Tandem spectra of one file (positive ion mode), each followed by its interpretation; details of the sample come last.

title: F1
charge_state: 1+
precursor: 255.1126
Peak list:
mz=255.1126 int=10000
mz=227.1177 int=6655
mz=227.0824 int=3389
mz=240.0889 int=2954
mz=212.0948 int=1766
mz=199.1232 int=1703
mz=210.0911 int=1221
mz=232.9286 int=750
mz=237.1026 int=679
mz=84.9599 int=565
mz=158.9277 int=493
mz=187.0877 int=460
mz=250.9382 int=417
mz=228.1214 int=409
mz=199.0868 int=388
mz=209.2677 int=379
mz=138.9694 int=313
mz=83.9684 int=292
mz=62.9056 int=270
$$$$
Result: Ion C15H15N2O2+, likely [M+H]+ of C15H14N2O2; structure open. (p = 0.81). RT 258 s.
Peak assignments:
- 199.0868 C12H11N2O+
- 199.1232 C13H15N2+
- 210.0911 C14H12NO+
- 212.0948 C13H12N2O+•
- 227.0824 C13H11N2O2+
- 227.1177 C14H15N2O+
- 237.1026 C15H13N2O+
- 240.0889 C14H12N2O2+•
- 255.1126 C15H15N2O2+ (precursor)

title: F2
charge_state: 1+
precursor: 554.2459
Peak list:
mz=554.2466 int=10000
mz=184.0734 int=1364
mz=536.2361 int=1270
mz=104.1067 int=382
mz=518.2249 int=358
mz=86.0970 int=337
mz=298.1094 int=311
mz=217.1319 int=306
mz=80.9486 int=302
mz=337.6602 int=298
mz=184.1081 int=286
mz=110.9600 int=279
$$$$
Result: Precursor loses H2O to 536.2361, 2 H2O to 518.2249. Low-mass fragments fit 104.1067 C5H14NO+. Commonly read as 104.1067 (choline), though other structures fit. Formula candidates: C27H37N3NaO8+ 0.23. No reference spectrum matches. RT 258 s.

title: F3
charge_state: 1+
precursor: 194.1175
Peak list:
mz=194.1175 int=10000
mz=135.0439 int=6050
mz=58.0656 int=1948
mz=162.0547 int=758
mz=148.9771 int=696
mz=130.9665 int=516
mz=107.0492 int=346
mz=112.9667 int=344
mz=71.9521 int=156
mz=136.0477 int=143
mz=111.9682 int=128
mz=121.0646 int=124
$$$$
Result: [M]+ of C11H16NO2; best candidate, uncertain: (4-carboxyphenyl)methyl-trimethylazanium, C[N+](C)(C)Cc1ccc(C(=O)O)cc1. (p = 0.55). RT 261 s.
Peak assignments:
- 58.0656 C3H8N+
- 107.0492 C7H7O+
- 135.0439 C8H7O2+
- 194.1175 C11H16NO2+ (precursor)
Chance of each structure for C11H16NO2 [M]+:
- 0.55 (4-carboxyphenyl)methyl-trimethylazanium, C[N+](C)(C)Cc1ccc(C(=O)O)cc1
- 0.06 (3-carboxyphenyl)methyl-trimethylazanium, C[N+](C)(C)Cc1cccc(C(=O)O)c1
- 0.39 other

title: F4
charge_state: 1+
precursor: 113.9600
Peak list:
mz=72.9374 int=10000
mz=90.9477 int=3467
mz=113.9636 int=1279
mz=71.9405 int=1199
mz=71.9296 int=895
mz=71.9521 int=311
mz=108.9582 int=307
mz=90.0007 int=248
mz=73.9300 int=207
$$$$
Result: Likely inorganic or metal-containing ion. (p = 0.80). RT 262 s.

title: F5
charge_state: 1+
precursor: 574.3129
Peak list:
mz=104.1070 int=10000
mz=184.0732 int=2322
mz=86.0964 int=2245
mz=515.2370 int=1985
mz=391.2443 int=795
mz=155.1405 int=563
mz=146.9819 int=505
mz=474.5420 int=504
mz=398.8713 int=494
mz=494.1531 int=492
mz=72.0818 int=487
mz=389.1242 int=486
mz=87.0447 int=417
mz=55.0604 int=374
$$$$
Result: Tentatively the lipid LPC 18:2;O2 (C26H50NO9P, [M+Na]+). (p = 0.79). RT 262 s.
Peak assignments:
- 86.0964 C5H12N+
- 87.0447 C4H7O2+
- 104.1070 C5H14NO+
- 146.9819 C2H5NaO4P+
- 391.2443 C21H36NaO5+
- 515.2370 C23H41NaO9P+

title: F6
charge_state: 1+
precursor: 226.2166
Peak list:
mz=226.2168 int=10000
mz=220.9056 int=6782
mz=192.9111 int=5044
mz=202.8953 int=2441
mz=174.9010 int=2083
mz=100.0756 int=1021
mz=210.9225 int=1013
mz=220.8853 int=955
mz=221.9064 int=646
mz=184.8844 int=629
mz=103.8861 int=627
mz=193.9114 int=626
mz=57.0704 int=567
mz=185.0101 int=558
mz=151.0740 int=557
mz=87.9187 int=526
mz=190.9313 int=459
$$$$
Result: Likely inorganic or metal-containing ion. (p = 0.80). RT 263 s.

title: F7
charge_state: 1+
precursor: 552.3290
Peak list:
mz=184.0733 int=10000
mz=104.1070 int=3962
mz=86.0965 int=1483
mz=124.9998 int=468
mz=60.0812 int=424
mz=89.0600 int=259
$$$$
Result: Tentatively the lipid LPC 18:2;O2 (C26H50NO9P, [M+H]+). (p = 0.91). RT 264 s.
Peak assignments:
- 60.0812 C3H10N+
- 86.0965 C5H12N+
- 104.1070 C5H14NO+
- 124.9998 C2H6O4P+
- 184.0733 C5H15NO4P+

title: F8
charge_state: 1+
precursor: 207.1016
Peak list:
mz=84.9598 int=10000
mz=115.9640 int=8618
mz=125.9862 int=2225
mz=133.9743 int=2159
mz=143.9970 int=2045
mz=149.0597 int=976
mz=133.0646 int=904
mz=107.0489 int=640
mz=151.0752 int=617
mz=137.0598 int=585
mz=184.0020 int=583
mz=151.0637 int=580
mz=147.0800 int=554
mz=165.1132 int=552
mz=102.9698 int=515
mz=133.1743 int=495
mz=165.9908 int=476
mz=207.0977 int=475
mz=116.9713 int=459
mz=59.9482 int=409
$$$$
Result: Likely calcium adduct ion: CaC6H19N2O3+. (p = 0.52). RT 265 s.

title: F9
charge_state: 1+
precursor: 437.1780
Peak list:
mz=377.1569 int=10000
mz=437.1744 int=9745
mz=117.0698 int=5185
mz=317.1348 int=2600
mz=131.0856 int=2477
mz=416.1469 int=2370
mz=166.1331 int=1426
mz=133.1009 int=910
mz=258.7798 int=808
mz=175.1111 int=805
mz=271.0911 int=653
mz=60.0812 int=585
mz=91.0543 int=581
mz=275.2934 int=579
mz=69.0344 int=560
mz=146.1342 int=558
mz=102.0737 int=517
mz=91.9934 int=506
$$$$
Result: Precursor loses C2H4O2 to 377.1569. Low-mass fragments fit 133.1009 C10H13+, 131.0856 C10H11+, 117.0698 C9H9+, 91.0543 C7H7+, 60.0812 C3H10N+. No confident formula. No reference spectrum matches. RT 266 s.

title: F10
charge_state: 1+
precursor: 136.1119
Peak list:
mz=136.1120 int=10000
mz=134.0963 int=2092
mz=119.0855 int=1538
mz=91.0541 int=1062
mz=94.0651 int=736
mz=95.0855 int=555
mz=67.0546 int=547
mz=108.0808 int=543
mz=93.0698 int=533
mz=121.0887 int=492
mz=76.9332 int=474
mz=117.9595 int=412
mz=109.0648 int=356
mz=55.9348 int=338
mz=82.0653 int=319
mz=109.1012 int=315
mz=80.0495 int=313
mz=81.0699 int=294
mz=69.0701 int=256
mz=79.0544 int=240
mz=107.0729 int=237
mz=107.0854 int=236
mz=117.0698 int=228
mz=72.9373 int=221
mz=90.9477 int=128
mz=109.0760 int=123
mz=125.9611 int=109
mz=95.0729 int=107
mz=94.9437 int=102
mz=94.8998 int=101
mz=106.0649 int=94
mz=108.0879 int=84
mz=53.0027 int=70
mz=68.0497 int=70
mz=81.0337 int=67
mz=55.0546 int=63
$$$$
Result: The ion is C9H14N+. (p = 0.99). RT 266 s.
Peak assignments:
- 67.0546 C5H7+
- 69.0701 C5H9+
- 79.0544 C6H7+
- 80.0495 C5H6N+
- 81.0699 C6H9+
- 82.0653 C5H8N+
- 91.0541 C7H7+
- 93.0698 C7H9+
- 94.0651 C6H8N+
- 95.0855 C7H11+
- 106.0649 C7H8N+
- 107.0729 C7H9N+•
- 107.0854 C8H11+
- 108.0808 C7H10N+
- 109.1012 C8H13+
- 119.0855 C9H11+
- 136.1120 C9H14N+ (precursor)

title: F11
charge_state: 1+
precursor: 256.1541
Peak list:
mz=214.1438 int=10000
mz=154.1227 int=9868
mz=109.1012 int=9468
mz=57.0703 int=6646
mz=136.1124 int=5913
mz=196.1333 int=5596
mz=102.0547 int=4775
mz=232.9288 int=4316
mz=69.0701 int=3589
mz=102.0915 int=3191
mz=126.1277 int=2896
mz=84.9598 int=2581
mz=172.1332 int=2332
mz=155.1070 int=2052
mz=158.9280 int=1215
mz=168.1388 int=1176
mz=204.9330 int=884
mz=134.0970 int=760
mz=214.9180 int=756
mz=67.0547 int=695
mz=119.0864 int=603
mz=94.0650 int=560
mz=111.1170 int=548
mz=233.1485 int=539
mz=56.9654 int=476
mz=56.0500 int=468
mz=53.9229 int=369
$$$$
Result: Tentative composition C13H22NO4+. (p = 0.54). RT 267 s.
Peak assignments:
- 56.0500 C3H6N+
- 57.0703 C4H9+
- 67.0547 C5H7+
- 69.0701 C5H9+
- 94.0650 C6H8N+
- 102.0547 C4H8NO2+
- 102.0915 C5H12NO+
- 109.1012 C8H13+
- 111.1170 C8H15+
- 119.0864 C9H11+
- 126.1277 C8H16N+
- 134.0970 C9H12N+
- 136.1124 C9H14N+
- 154.1227 C9H16NO+
- 155.1070 C9H15O2+
- 168.1388 C10H18NO+
- 172.1332 C9H18NO2+
- 196.1333 C11H18NO2+
- 214.1438 C11H20NO3+

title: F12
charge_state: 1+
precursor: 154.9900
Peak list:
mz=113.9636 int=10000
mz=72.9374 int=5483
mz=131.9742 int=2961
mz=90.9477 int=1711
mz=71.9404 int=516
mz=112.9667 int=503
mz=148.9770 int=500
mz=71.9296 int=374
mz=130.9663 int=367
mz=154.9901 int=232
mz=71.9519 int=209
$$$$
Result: Likely inorganic or metal-containing ion. (p = 0.80). RT 276 s.

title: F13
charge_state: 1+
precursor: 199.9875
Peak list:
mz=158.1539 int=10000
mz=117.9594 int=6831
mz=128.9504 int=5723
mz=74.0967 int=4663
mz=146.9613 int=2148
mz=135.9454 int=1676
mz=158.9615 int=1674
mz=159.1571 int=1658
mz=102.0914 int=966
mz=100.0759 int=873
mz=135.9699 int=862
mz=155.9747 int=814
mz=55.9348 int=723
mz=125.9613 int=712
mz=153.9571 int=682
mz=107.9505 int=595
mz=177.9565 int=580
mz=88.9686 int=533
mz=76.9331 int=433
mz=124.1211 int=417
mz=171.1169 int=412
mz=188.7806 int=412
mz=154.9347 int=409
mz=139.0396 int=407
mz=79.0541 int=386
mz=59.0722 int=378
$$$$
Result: Likely inorganic or metal-containing ion. (p = 0.80). RT 277 s.

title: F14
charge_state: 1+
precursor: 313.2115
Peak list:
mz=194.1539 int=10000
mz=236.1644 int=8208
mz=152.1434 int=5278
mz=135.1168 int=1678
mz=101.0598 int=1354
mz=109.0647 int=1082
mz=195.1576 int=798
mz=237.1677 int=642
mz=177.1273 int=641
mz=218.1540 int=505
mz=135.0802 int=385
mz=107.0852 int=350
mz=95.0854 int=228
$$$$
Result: Ion C16H29N2O4+, likely [M+NH4]+ of C16H25NO4; structure open. This ion alone may not settle the call. (p = 0.74). RT 279 s.
Peak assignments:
- 101.0598 C5H9O2+
- 109.0647 C7H9O+
- 135.1168 C10H15+
- 152.1434 C10H18N+
- 177.1273 C12H17O+
- 194.1539 C12H20NO+
- 218.1540 C14H20NO+
- 236.1644 C14H22NO2+

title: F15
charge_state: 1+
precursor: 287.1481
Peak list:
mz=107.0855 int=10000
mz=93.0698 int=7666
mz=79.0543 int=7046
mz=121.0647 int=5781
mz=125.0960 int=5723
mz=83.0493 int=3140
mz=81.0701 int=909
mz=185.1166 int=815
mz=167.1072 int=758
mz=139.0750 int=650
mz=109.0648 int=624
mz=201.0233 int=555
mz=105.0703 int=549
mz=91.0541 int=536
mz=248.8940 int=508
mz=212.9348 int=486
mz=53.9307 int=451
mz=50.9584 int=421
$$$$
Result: Tentative composition C14H23O6+. This scan alone may not settle the call. (p = 0.55). RT 280 s.
Peak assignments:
- 79.0543 C6H7+
- 81.0701 C6H9+
- 83.0493 C5H7O+
- 91.0541 C7H7+
- 93.0698 C7H9+
- 105.0703 C8H9+
- 107.0855 C8H11+
- 109.0648 C7H9O+
- 121.0647 C8H9O+
- 125.0960 C8H13O+
- 139.0750 C8H11O2+
- 167.1072 C10H15O2+
- 185.1166 C10H17O3+

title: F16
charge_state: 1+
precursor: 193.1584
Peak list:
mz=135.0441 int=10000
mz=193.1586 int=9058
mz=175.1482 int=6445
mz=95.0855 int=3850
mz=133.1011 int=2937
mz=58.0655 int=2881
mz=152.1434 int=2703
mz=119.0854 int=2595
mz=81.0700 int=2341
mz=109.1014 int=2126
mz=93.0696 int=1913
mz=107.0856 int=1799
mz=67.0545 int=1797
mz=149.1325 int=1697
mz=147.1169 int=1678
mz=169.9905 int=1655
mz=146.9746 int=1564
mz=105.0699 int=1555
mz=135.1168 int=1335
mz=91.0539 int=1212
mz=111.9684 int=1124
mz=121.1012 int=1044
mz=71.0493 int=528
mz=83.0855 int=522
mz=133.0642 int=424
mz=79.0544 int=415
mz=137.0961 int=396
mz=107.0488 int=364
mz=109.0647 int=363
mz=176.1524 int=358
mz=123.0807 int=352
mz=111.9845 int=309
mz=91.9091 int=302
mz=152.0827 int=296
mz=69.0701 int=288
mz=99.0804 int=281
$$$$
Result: Ion C13H21O+, likely [M+H]+ of C13H20O; structure open. (p = 0.79). RT 280 s.
Peak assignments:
- 67.0545 C5H7+
- 71.0493 C4H7O+
- 79.0544 C6H7+
- 81.0700 C6H9+
- 83.0855 C6H11+
- 91.0539 C7H7+
- 93.0696 C7H9+
- 95.0855 C7H11+
- 105.0699 C8H9+
- 107.0856 C8H11+
- 109.1014 C8H13+
- 119.0854 C9H11+
- 121.1012 C9H13+
- 133.1011 C10H13+
- 135.1168 C10H15+
- 147.1169 C11H15+
- 149.1325 C11H17+
- 175.1482 C13H19+
- 193.1586 C13H21O+ (precursor)

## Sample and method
Organism or sample type: Mus musculus
Instrument: Q Exactive
Preparation in this study: Organ samples extracted and analysed by untargeted LC-MS/MS on a Q Exactive, MS1 scan range m/z 100-1500.
Study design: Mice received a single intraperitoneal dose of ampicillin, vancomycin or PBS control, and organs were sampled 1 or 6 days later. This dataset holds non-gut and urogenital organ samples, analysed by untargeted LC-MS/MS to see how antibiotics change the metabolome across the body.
Sex: female
Material: blood
Project: ABX 3D Mouse Plates 22-28
Tags: 3DMouse
Repository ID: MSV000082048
